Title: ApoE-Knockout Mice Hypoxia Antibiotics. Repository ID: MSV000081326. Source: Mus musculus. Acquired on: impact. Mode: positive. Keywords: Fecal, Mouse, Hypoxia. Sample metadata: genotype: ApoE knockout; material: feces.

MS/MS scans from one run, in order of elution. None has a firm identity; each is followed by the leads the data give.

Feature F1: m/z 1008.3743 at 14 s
strong (>30%): 138.056 [C7H8NO2+] 168.065 [C8H10NO3+] 204.087 [C8H14NO5+] 366.137
medium (5-30%): 85.020 126.055 [C6H8NO2+] 175.119 186.075 [C8H12NO4+] 222.103 [C16H14O+•] 229.095 274.094 315.097 407.163 [C28H23O3+] 450.169 [C29H24NO4+] 471.222 [C23H35O10+] 528.193 714.242 783.755 909.970 1005.819 1005.877 1006.360
What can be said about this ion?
Ion C40H66NO28+, likely [M+H-H2O]+ of C40H67NO29; structure open. A better scan would help confirm this. (p = 0.71)

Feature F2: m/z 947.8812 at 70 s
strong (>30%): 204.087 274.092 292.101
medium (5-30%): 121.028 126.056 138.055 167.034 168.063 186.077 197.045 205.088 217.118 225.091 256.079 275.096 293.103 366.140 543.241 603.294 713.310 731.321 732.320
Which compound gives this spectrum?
Fragments with one fitting formula: 138.055 C7H8NO2+, 126.056 C6H8NO2+. Formula: undetermined. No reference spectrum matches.

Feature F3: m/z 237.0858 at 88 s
strong (>30%): 120.044 [C7H6NO+ loss of C4H7NO3]
medium (5-30%): 84.076 92.051 93.049 98.976 110.045 [C2H8NO4+ loss of C9H5N] 110.063 116.071 [C5H10NO2+ loss of C6H3NO2] 121.027 121.049 122.033 122.066 130.088 138.126 162.054 [C9H8NO2+ loss of C2H5NO2] 163.062 [C9H9NO2+•]
weak (<5%): 108.082 111.093 162.007
What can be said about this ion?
[M+H]+ of C11H12N2O4, probably 2-[(4-acetamidobenzoyl)amino]acetic acid, CC(=O)Nc1ccc(C(=O)NCC(=O)O)cc1. (p = 0.73).
Ranked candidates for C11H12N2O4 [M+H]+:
  2-[(4-acetamidobenzoyl)amino]acetic acid, CC(=O)Nc1ccc(C(=O)NCC(=O)O)cc1 0.73
  other 0.27

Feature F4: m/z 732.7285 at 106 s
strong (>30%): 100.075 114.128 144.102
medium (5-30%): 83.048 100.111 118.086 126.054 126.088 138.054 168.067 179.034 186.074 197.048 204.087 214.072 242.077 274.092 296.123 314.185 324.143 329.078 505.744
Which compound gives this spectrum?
Fragments with one fitting formula: 118.086 C5H12NO2+, 114.128 C7H16N+. Formula: undetermined. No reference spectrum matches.

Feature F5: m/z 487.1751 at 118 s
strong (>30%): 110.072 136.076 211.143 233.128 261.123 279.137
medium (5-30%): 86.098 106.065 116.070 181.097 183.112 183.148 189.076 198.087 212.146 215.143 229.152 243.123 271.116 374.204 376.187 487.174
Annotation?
Fragments with one fitting formula: 136.076 C8H10NO+, 116.070 C5H10NO2+, 106.065 C7H8N+. Possible markers: 136.076 (tyrosine immonium). Formula: undetermined. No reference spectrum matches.

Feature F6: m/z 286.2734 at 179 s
strong (>30%): 227.200 [C14H27O2+ loss of C3H9N] 238.251 [C16H32N+ loss of CH4O2] 250.253 [C17H32N+ loss of 2 H2O] 268.263 [C17H34NO+ loss of H2O]
medium (5-30%): 80.051 81.057 81.070 [C6H9+] 84.082 93.071 [C7H9+ loss of C10H27NO2] 95.069 97.063 107.086 [C8H11+ loss of C9H25NO2] 118.959 143.081 153.084 172.116 184.202 239.259 240.258 251.257 260.185 269.269
Identity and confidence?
Ion C17H36NO2+, likely [M+H]+ of C17H35NO2; structure open. (p = 0.76)

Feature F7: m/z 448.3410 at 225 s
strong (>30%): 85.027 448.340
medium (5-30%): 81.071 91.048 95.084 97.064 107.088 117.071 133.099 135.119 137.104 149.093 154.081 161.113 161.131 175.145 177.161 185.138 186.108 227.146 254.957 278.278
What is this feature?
Best ion formula, uncertain: C27H46NO4+. Some main peaks are unassigned, so the spectrum may be mixed.

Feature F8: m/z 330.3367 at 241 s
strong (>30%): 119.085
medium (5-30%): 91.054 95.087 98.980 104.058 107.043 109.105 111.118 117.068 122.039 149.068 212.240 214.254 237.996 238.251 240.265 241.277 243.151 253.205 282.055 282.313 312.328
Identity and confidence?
Best ion formula, uncertain: C20H44NO2+.

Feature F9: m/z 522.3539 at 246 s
strong (>30%): 184.074 [C5H15NO4P+] 341.304 [C21H41O3+ loss of C5H12NO4P]
medium (5-30%): 155.009 173.020 354.298 [C21H40NO3+ loss of C5H13O4P]
weak (<5%): 98.985 [H4O4P+] 124.998 185.077
Best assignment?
Ion formula C26H53NO7P+; adduct and structure open. A better scan would help confirm this. (p = 0.97)

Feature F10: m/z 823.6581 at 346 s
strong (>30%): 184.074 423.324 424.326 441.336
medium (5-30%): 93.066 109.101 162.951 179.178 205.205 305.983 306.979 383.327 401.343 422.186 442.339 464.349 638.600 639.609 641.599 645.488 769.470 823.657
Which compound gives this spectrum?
Fragments with one fitting formula: 109.101 C8H13+. Formula: undetermined. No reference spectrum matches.

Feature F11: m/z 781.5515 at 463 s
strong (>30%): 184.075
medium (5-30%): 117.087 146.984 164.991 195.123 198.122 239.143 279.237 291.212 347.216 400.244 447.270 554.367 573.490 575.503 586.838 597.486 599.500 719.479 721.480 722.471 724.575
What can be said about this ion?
A weak lead: PC 36:5, C44H78NO8P, [M+H]+. What was isolated is the M+1 isotope of that ion. (p = 0.67)
